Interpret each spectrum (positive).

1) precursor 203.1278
55.0187   121 "C3H3O+ (loss of C7H16O3)"; 60.0452   172; 73.0291   128 "C3H5O2+ (loss of C7H14O2)"; 81.0705   133 "C6H9+ (loss of C4H10O4)"; 85.0290   208 "C4H5O2+ (loss of C6H14O2)"; 86.0607   80; 95.0861   147 "C7H11+ (loss of C3H8O4)"; 97.0654   147 "C6H9O+ (loss of C4H10O3)"; 99.0448   190 "C5H7O2+ (loss of C5H12O2)"; 101.0238   94 "C4H5O3+ (loss of C6H14O)"; 101.0600   74 "C5H9O2+ (loss of C5H10O2)"; 105.9354   80; 107.0495   115 "C7H7O+ (loss of C3H12O3)"; 109.0651   999 "C7H9O+ (loss of C3H10O3)"; 113.0963   305 "C7H13O+ (loss of C3H6O3)"; 121.0652   239 "C8H9O+ (loss of C2H10O3)"; 122.0684   84; 123.0805   119 "C8H11O+ (loss of C2H8O3)"; 125.0600   208 "C7H9O2+ (loss of C3H10O2)"; 125.0965   194 "C8H13O+ (loss of C2H6O3)"; 127.0756   274 "C7H11O2+ (loss of C3H8O2)"; 128.9511   274; 139.0753   172 "C8H11O2+ (loss of C2H8O2)"; 141.0912   107 "C8H13O2+ (loss of C2H6O2)"; 143.0704   222 "C7H11O3+ (loss of C3H8O)"; 146.9614   114; 149.0599   257; 155.1065   315 "C9H15O2+ (loss of CH4O2)"; 163.9401   283; 167.0705   236; 167.1068   82 "C10H15O2+ (loss of 2 H2O)"; 169.0861   172 "C9H13O3+ (loss of CH6O)"; 179.9816   79; 179.9907   236; 185.0812   252; 198.0015   76
Assignment: Ion C10H19O4+, likely [M+H]+ of C10H18O4; structure open. Retention 46 s.

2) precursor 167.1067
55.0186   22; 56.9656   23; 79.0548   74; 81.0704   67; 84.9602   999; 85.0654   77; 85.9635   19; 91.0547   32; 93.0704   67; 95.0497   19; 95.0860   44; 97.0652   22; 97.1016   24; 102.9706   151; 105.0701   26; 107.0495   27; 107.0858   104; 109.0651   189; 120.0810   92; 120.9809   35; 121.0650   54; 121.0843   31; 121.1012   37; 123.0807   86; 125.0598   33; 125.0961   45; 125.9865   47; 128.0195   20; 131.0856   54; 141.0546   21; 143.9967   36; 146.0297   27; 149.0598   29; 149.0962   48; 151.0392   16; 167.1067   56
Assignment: Ion C10H15O2+, likely [M+H]+ of C10H14O2; structure open. Much of the strong signal is not assigned to this ion. Retention 45 s.

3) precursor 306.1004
57.0342   95 "C3H5O+"; 76.0223   64 "C2H6NS+"; 76.0399   191 "C2H6NO2+"; 84.0449   999 "C4H6NO+"; 84.0814   61 "C5H10N+"; 88.0398   116 "C3H6NO2+"; 102.0554   124 "C4H8NO2+"; 109.0651   230 "C7H9O+ (loss of C5H11NO5S)"; 122.0272   139 "C3H8NO2S+ (loss of C9H12O4)"; 130.0500   958 "C5H8NO3+ (loss of C7H12O3S)"; 130.0652   204 "C9H8N+ (loss of C3H12O6S)"; 132.0808   221 "C9H10N+ (loss of C3H10O6S)"; 139.0753   135 "C8H11O2+ (loss of C4H9NO4S)"; 144.0809   73 "C10H10N+ (loss of C2H10O6S)"; 148.0605   269 "C5H10NO4+ (loss of C7H10O2S)"; 149.0594   130 "C9H9O2+ (loss of C3H11NO4S)"; 156.1745   60; 158.0449   76 "C6H8NO4+ (loss of C6H12O2S)"; 159.0916   585; 160.0949   100; 162.0218   159 "C5H8NO3S+ (loss of C7H12O3)"; 167.0702   374 "C9H11O3+ (loss of C3H9NO3S)"; 168.0734   101; 170.0603   84 "C11H8NO+ (loss of CH12O5S)"; 177.0327   200; 179.0485   161; 185.0810   231 "C9H13O4+ (loss of C3H7NO2S)"; 192.0639   66; 231.0435   223; 235.0199   60; 243.0434   93; 248.8680   71; 261.1242   65; 261.1591   110; 288.0901   67 "C12H18NO5S+ (loss of H2O)"; 289.1179   303
Assignment: Ion C12H20NO6S+, likely [M+H]+ of C12H19NO6S; structure open. Retention 45 s.

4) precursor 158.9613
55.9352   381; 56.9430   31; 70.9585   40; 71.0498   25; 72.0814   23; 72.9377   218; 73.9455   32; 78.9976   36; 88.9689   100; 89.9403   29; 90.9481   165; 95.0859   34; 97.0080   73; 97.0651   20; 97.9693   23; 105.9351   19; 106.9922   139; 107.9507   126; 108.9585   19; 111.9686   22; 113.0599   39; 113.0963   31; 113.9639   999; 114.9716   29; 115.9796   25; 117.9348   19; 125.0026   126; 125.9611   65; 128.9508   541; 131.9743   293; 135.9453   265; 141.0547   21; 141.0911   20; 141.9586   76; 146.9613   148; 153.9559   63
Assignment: Reads as inorganic or metal-containing ion. Retention 47 s.

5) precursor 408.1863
79.0316   10; 85.0289   17; 167.0703   999 "C9H11O3+"; 168.0737   107; 181.0857   22; 193.0858   49 "C11H13O3+"; 211.0964   133 "C11H15O4+ (loss of C6H15NO6)"; 212.0996   12; 229.1069   58 "C11H17O5+ (loss of C6H13NO5)"; 230.1109   10; 246.1928   10; 283.0172   10
Assignment: [M+NH4]+ of C17H26O10; a weak lead is COc1cc(CC(O)CO)cc(OC)c1OC1OC(CO)C(O)C(O)C1O or something close to it. Retention 49 s.
Possible structures for C17H26O10 [M+NH4]+ (probability): COc1cc(CC(O)CO)cc(OC)c1OC1OC(CO)C(O)C(O)C1O (53%) | Todatriol glucoside, COc1cc(CC(O)COC2OC(CO)C(O)C(O)C2O)cc(O)c1OC (10%) | COc1cc(CC(O)COC2OC(CO)C(O)C(O)C2O)cc(OC)c1O (6%) | not listed (31%)

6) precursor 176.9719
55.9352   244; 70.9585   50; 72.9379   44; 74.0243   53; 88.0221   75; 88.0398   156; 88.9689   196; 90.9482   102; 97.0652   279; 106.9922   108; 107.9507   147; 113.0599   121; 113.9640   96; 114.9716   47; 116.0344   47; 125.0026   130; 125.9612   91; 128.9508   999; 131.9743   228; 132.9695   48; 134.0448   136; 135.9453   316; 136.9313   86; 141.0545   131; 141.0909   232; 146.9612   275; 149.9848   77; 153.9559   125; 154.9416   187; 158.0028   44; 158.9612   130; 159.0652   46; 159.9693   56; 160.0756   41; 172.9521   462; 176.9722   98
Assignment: Reads as inorganic or metal-containing ion. Retention 46 s.

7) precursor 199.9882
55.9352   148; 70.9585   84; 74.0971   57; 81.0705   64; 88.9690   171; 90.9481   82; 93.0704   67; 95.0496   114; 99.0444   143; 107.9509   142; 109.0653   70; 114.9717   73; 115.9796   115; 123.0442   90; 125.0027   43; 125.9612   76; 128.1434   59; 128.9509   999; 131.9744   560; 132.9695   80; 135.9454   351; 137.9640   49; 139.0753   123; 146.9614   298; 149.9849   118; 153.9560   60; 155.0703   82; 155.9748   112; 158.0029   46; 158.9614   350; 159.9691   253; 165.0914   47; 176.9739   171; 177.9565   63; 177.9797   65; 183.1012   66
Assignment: Reads as inorganic or metal-containing ion. Retention 50 s.

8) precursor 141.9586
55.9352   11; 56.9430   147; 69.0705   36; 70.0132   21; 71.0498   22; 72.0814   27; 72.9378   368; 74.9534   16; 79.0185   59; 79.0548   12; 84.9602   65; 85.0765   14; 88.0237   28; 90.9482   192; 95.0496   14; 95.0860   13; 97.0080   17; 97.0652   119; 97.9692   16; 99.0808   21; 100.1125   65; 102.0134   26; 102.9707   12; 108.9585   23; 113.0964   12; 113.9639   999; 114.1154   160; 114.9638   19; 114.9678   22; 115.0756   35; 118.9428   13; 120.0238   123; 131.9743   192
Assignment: Reads as inorganic or metal-containing ion. Retention 46 s.

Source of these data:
Species: Homo sapiens
Acquired on: Q Exactive
Study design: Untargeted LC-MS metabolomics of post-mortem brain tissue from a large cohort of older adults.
Sample: material: brain tissue
Title: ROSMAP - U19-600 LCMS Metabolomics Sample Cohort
